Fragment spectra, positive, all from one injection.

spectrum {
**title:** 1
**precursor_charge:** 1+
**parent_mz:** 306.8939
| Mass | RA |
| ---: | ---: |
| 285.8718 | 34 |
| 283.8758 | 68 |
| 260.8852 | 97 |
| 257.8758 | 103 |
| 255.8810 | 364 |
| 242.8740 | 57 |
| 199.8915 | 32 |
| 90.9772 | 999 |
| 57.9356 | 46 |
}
Likely inorganic or metal-containing ion. RT 499 s.

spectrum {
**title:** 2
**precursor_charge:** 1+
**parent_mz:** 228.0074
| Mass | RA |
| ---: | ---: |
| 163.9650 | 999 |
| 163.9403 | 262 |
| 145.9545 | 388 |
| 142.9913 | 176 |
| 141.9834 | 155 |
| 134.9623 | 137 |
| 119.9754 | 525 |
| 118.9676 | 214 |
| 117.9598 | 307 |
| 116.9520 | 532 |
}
Likely inorganic or metal-containing ion. RT 500 s.

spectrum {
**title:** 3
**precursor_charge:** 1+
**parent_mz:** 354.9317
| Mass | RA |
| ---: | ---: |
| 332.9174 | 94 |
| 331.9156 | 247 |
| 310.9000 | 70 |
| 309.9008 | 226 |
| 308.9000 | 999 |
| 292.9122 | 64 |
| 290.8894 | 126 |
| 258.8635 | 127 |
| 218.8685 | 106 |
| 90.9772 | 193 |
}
Likely inorganic or metal-containing ion. RT 500 s.

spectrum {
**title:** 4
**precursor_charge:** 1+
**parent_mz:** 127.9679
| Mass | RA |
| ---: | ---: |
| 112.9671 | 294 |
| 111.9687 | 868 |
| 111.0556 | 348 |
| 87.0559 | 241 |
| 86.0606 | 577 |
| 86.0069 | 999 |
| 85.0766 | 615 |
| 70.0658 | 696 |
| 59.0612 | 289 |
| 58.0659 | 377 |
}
No confident match or formula. RT 500 s.

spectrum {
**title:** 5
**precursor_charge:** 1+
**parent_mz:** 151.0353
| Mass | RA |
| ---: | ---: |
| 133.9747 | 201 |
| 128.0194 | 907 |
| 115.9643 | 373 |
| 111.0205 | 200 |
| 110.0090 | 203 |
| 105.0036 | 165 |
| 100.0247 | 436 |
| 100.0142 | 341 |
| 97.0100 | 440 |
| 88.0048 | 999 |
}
Reads as magnesium adduct ion (MgC5H7N2O2+). This scan alone may not settle the call. RT 501 s.

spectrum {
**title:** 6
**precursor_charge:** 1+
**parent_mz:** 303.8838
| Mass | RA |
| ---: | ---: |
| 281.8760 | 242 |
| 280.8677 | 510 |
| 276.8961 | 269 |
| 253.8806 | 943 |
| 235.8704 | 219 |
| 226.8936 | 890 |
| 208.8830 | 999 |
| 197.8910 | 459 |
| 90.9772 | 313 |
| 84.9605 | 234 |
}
Likely inorganic or metal-containing ion. RT 502 s.

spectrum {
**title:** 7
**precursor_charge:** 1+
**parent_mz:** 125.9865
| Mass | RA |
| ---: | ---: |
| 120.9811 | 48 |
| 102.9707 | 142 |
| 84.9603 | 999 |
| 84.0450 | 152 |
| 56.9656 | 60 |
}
Reads as calcium adduct ion (CaC3H4NO2+). RT 503 s.

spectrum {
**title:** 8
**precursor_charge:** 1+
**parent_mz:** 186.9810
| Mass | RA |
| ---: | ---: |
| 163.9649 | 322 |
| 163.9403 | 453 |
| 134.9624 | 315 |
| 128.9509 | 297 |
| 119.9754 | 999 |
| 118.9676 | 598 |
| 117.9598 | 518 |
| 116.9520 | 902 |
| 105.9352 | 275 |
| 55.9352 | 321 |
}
Likely inorganic or metal-containing ion. RT 504 s.

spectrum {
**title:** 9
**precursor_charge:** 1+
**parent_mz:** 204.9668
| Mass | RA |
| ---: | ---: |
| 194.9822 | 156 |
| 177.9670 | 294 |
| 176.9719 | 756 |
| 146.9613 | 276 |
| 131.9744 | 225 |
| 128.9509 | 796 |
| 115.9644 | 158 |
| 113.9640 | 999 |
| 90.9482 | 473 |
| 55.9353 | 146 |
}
Likely inorganic or metal-containing ion. RT 504 s.

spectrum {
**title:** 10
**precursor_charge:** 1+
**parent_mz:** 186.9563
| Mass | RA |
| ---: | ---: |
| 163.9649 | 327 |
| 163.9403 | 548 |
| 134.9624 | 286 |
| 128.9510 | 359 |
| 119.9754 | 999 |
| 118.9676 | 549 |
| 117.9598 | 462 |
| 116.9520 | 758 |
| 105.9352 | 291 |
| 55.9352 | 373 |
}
Likely inorganic or metal-containing ion. RT 505 s.

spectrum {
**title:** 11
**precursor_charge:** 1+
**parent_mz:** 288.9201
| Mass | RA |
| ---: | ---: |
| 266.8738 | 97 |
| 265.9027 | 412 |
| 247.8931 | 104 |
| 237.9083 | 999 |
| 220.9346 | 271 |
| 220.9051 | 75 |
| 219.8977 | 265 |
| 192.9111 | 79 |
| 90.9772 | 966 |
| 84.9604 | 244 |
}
Likely inorganic or metal-containing ion. RT 505 s.

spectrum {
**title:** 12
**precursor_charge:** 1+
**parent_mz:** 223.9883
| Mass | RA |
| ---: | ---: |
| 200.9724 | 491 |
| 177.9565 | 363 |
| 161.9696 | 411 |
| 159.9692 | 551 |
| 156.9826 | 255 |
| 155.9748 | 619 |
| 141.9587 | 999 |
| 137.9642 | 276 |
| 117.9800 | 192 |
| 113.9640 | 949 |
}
Likely inorganic or metal-containing ion. RT 506 s.

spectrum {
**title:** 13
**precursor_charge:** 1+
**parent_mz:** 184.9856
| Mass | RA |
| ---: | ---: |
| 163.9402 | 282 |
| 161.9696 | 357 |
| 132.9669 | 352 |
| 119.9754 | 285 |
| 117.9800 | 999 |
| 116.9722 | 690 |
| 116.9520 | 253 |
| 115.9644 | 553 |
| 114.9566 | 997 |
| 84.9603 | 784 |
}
Likely inorganic or metal-containing ion. RT 507 s.

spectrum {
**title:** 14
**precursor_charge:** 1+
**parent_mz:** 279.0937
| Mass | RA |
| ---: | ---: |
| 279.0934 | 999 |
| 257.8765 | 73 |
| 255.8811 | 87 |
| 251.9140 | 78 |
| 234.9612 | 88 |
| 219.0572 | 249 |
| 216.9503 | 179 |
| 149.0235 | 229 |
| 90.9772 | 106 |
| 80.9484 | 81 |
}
Ion formula C18H16OP+; adduct and structure open. This scan alone may not settle the call. RT 508 s.

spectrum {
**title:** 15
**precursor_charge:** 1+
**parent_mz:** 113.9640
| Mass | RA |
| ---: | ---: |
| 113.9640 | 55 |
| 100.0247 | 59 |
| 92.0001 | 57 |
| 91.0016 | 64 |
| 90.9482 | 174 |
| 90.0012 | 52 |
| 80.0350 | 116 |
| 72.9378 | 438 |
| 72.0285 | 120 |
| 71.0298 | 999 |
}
Reads as iron adduct ion (FeC2H4NO+). This scan alone may not settle the call. RT 509 s.

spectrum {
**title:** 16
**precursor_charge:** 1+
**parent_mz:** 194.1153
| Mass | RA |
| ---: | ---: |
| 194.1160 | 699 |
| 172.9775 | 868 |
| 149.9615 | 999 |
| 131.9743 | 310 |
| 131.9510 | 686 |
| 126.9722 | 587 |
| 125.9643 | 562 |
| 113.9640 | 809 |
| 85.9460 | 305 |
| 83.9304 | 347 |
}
Ion formula C9H17NNaO2+; adduct and structure open. Another ion of the same compound would help confirm this. Much of the strong signal is not assigned to this ion. RT 510 s.

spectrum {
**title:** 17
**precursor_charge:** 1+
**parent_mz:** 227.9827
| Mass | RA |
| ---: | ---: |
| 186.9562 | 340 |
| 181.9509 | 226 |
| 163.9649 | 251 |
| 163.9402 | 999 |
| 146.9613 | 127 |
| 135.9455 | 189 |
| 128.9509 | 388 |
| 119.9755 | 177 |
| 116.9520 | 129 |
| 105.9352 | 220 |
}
Likely inorganic or metal-containing ion. RT 511 s.

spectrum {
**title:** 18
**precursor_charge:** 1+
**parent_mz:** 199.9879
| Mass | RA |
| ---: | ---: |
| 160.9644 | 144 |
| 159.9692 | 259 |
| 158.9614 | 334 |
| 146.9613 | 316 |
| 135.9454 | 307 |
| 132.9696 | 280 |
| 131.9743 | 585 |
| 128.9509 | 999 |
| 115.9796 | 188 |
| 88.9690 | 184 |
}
Likely inorganic or metal-containing ion. RT 512 s.

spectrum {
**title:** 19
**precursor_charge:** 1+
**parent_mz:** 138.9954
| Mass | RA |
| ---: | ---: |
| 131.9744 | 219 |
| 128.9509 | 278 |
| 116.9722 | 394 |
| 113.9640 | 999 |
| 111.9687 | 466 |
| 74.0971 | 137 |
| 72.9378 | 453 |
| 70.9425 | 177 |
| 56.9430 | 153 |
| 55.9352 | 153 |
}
Likely inorganic or metal-containing ion. RT 512 s.

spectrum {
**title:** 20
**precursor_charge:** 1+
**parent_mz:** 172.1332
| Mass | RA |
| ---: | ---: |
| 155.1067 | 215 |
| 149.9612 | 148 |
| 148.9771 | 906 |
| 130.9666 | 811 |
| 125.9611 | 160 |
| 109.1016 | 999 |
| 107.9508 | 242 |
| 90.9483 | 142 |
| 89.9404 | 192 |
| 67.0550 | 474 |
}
Ion C9H18NO2+, likely [M+NH4]+ of C9H14O2; structure open. Much of the strong signal is not assigned to this ion. RT 512 s.

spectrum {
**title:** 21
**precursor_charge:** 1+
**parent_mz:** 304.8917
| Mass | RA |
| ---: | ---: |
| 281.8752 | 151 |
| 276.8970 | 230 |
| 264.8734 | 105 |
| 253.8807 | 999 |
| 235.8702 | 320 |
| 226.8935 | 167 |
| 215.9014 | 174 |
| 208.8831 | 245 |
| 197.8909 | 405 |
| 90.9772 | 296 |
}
Likely inorganic or metal-containing ion. RT 513 s.

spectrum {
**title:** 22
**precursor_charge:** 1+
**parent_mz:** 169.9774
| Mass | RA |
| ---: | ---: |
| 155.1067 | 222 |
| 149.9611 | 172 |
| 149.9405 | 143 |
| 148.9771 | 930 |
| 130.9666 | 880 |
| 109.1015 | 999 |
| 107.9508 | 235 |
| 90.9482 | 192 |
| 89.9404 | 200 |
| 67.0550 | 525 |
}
Likely inorganic or metal-containing ion. This scan alone may not settle the call. RT 513 s.

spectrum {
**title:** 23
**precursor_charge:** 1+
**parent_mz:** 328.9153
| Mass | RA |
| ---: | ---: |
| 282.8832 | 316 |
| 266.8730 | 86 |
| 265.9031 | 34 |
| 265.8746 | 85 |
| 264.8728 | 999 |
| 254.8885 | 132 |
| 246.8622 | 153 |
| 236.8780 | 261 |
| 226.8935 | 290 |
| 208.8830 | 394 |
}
Likely inorganic or metal-containing ion. RT 514 s.

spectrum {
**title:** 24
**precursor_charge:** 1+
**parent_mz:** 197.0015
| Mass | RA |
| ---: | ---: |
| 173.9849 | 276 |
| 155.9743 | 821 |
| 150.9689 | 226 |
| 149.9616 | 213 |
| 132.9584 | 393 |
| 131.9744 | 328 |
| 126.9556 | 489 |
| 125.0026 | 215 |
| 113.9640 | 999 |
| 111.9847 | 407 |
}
Likely inorganic or metal-containing ion. RT 514 s.

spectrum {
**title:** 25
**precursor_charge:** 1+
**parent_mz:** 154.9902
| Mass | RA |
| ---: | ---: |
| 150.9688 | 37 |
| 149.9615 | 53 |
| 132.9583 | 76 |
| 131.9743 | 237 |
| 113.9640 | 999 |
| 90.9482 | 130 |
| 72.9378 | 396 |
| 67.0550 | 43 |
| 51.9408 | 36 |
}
Likely inorganic or metal-containing ion. RT 514 s.

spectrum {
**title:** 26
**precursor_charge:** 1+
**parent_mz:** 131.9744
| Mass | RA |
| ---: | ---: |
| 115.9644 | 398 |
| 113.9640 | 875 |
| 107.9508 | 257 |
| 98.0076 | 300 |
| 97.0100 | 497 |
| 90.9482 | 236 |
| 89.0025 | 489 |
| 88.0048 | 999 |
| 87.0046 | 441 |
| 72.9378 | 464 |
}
Reads as iron adduct ion (FeC2H6NO2+). RT 515 s.

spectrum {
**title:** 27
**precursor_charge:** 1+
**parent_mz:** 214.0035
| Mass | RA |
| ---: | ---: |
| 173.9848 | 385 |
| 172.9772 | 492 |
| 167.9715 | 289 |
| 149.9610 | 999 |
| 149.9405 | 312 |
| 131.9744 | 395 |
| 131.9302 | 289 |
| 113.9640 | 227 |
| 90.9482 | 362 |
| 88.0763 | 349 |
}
Likely inorganic or metal-containing ion. RT 516 s.

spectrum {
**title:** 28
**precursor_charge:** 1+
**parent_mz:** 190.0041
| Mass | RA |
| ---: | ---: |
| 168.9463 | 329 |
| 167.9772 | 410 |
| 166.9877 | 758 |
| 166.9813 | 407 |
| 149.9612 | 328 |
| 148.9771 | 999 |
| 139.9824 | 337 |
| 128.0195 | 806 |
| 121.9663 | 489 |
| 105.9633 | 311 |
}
Likely inorganic or metal-containing ion. RT 517 s.

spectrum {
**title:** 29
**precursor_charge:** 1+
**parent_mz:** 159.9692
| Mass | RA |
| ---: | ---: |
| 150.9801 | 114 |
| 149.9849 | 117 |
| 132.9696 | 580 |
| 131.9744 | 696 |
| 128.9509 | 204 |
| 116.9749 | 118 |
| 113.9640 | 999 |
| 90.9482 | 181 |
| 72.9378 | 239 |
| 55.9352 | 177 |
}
Likely inorganic or metal-containing ion. RT 518 s.

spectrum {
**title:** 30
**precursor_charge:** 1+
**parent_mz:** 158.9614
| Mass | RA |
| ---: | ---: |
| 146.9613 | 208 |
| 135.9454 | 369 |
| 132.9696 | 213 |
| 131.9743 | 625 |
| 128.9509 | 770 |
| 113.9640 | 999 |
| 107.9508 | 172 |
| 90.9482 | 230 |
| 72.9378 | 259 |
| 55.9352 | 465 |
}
Likely inorganic or metal-containing ion. RT 518 s.

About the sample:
Instrument: Q Exactive
Study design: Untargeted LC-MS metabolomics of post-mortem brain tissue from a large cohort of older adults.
Run type: blank
Study: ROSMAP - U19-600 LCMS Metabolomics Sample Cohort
